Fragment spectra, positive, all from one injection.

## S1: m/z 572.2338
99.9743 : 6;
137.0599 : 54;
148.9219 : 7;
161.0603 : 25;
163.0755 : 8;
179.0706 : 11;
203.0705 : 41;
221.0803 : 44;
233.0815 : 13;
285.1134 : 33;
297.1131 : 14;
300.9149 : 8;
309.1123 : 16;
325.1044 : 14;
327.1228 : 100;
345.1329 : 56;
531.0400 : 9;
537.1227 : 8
C26H38NO13+; most likely C26H34O13 as [M+NH4]+. No structure assigned. RT = 4.0 min.
Assigned peaks: 137.0599 C8H9O2+; 161.0603 C10H9O2+; 163.0755 C10H11O2+; 179.0706 C10H11O3+; 203.0705 C12H11O3+; 221.0803 C12H13O4+; 233.0815 C13H13O4+; 285.1134 C17H17O4+; 297.1131 C18H17O4+; 309.1123 C19H17O4+; 345.1329 C19H21O6+

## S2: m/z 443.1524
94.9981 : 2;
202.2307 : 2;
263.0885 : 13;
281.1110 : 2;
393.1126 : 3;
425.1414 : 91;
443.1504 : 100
Losses from the precursor: H2O to 425.1414, C6H12O6 to 263.0885. RT = 4.0 min

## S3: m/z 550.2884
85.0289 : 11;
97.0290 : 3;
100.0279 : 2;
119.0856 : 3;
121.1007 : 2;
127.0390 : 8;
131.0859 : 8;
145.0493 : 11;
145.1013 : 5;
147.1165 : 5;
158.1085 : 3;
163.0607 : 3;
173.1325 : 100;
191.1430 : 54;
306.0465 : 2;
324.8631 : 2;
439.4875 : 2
C25H44NO12+; most likely C25H40O12 as [M+NH4]+. No structure assigned. RT = 4.2 min.
Assigned peaks: 85.0289 C4H5O2+; 127.0390 C6H7O3+; 131.0859 C10H11+; 145.0493 C6H9O4+; 145.1013 C11H13+; 147.1165 C11H15+; 173.1325 C13H17+; 191.1430 C13H19O+

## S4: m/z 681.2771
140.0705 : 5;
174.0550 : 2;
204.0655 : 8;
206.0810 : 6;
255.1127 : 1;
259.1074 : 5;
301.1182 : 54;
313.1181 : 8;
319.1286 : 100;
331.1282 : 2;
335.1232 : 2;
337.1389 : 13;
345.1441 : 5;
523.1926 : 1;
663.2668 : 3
Formula candidates: C34H41N4O11+ 0.17. RT = 4.2 min

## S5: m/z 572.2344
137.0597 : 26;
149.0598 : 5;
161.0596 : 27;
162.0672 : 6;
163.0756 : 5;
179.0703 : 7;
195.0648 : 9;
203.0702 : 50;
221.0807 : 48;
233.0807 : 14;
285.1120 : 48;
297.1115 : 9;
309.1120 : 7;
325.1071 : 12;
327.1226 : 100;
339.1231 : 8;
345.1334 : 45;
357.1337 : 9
C26H38NO13+; most likely C26H34O13 as [M+NH4]+. No structure assigned. RT = 4.0 min.
Assigned peaks: 137.0597 C8H9O2+; 149.0598 C9H9O2+; 161.0596 C10H9O2+; 163.0756 C10H11O2+; 179.0703 C10H11O3+; 195.0648 C10H11O4+; 203.0702 C12H11O3+; 221.0807 C12H13O4+; 233.0807 C13H13O4+; 285.1120 C17H17O4+; 297.1115 C18H17O4+; 309.1120 C19H17O4+; 345.1334 C19H21O6+

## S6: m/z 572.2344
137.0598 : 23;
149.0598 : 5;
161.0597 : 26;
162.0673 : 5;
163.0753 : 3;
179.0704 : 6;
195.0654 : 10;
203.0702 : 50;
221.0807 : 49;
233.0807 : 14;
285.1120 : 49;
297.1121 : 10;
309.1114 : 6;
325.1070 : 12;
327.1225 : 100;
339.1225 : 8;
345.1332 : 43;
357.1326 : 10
C26H38NO13+; most likely C26H34O13 as [M+NH4]+. No structure assigned. RT = 4.0 min.
Assigned peaks: 137.0598 C8H9O2+; 149.0598 C9H9O2+; 161.0597 C10H9O2+; 179.0704 C10H11O3+; 195.0654 C10H11O4+; 203.0702 C12H11O3+; 221.0807 C12H13O4+; 233.0807 C13H13O4+; 285.1120 C17H17O4+; 297.1121 C18H17O4+; 309.1114 C19H17O4+; 345.1332 C19H21O6+

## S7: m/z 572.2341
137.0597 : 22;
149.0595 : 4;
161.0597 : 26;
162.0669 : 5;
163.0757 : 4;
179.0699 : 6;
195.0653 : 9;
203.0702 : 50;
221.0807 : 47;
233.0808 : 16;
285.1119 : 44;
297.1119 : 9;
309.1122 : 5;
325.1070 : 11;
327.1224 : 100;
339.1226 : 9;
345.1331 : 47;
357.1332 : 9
C26H38NO13+; most likely C26H34O13 as [M+NH4]+. No structure assigned. RT = 4.0 min.
Assigned peaks: 137.0597 C8H9O2+; 149.0595 C9H9O2+; 161.0597 C10H9O2+; 179.0699 C10H11O3+; 195.0653 C10H11O4+; 203.0702 C12H11O3+; 221.0807 C12H13O4+; 233.0808 C13H13O4+; 285.1119 C17H17O4+; 297.1119 C18H17O4+; 309.1122 C19H17O4+; 345.1331 C19H21O6+

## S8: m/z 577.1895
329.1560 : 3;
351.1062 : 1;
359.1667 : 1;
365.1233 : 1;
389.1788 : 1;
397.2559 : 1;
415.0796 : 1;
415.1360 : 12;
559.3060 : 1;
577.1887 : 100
Tentative composition C26H34NaO13+. RT = 4.0 min.
Assigned peaks: 329.1560 C14H26NaO7+; 359.1667 C15H28NaO8+; 365.1233 C18H21O8+; 415.1360 C20H24NaO8+; 577.1887 precursor

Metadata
Organism: Notocactus
Mass spectrometer: Orbitrap Fusion
Study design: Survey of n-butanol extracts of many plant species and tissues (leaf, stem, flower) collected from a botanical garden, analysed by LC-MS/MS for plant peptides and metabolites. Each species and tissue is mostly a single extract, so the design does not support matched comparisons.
Sample: setting: botanical garden, adult live plants; material: leaf
Title: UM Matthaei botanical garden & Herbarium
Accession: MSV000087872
